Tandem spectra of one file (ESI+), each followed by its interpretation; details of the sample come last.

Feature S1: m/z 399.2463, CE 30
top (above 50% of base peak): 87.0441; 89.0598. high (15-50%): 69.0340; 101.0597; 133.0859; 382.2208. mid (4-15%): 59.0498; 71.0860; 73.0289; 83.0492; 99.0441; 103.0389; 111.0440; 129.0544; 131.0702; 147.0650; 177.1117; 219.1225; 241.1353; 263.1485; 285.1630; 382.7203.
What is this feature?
Precursor loses NH3 to 382.2208. By mass alone: 131.0702 C6H11O3+, 129.0544 C6H9O3+, 111.0440 C6H7O2+, 103.0389 C4H7O3+, 101.0597 C5H9O2+, 99.0441 C5H7O2+, 89.0598 C4H9O2+, 87.0441 C4H7O2+, 83.0492 C5H7O+, 73.0289 C3H5O2+, 71.0860 C5H11+, 69.0340 C4H5O+, 59.0498 C3H7O+. Commonly read as 89.0598 (polyethylene glycol unit), though other structures fit. Tentative formulas, best first: C18H36N2NaO6+ (score 0.24, explains 93%). Eluted at 7.7 min.

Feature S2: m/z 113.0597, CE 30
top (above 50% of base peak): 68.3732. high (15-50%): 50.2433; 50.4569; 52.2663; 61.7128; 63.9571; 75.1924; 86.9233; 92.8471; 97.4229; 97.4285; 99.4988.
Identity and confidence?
The ion is C6H9O2+. This scan alone may not settle the call. Much of the strong signal is not assigned to this ion. The spectrum may be mixed. Eluted at 7.7 min.

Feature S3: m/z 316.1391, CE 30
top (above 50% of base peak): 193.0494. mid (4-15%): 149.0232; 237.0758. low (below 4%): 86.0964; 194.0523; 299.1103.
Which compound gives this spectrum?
The ion is C14H22NO7+. Much of the strong signal is not assigned to this ion. Eluted at 7.7 min.

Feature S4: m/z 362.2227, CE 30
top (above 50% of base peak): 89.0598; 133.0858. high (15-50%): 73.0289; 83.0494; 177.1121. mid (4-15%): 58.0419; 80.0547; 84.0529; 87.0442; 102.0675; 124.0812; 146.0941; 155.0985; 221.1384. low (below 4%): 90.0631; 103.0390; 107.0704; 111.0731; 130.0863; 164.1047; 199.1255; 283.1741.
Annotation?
By mass alone: 89.0598 C4H9O2+, 87.0442 C4H7O2+, 83.0494 C5H7O+, 73.0289 C3H5O2+. Commonly read as 89.0598 (polyethylene glycol unit), though other structures fit. Eluted at 7.7 min.

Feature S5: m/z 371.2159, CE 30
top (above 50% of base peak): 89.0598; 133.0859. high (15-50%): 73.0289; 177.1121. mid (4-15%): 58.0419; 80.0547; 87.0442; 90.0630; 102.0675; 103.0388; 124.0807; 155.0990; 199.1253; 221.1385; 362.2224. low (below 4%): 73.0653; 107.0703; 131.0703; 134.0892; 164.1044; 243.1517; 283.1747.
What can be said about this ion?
By mass alone: 89.0598 C4H9O2+, 87.0442 C4H7O2+, 73.0289 C3H5O2+. Commonly read as 89.0598 (polyethylene glycol unit), though other structures fit. The spectrum may be mixed. Eluted at 7.7 min.

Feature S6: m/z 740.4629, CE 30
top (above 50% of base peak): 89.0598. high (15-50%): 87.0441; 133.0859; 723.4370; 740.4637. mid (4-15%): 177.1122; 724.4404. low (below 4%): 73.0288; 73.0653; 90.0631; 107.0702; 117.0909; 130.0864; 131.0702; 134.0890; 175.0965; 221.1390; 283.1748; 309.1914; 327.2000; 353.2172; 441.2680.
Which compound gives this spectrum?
[M+NH4]+ of C32H66O17, probably HO-PEG16-OH, OCCOCCOCCOCCOCCOCCOCCOCCOCCOCCOCCOCCOCCOCCOCCOCCO. Class: Organooxygen compounds. Eluted at 7.7 min.
Candidates for C32H66O17 [M+NH4]+, with the chance of each: HO-PEG16-OH, OCCOCCOCCOCCOCCOCCOCCOCCOCCOCCOCCOCCOCCOCCOCCOCCO (0.83); something else (0.17)
Peak formulas, by exact mass: 87.0441 C4H7O2+; 89.0598 C4H9O2+ (*CCOCCO); 177.1122 C8H17O4+ (*CCOCCOCCOCCO); 723.4370 C32H67O17+ (loss of NH3); 740.4637 C32H70NO17+ (precursor)

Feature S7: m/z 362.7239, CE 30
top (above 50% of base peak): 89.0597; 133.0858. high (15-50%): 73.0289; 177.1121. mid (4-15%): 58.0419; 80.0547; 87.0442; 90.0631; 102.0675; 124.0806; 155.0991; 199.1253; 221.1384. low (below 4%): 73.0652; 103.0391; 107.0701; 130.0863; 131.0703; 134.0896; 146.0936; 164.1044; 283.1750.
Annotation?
By mass alone: 89.0597 C4H9O2+, 87.0442 C4H7O2+, 73.0289 C3H5O2+. Commonly read as 89.0597 (polyethylene glycol unit), though other structures fit. The spectrum may be mixed. Eluted at 7.7 min.

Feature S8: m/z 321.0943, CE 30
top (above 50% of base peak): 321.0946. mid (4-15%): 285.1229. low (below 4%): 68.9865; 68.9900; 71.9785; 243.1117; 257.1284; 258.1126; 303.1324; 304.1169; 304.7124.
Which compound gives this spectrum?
The ion is C14H18NaO7+. This ion alone may not settle the call. Eluted at 7.7 min.

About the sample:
Mass spectrometer: Thermo Scientific Q Exactive Plus
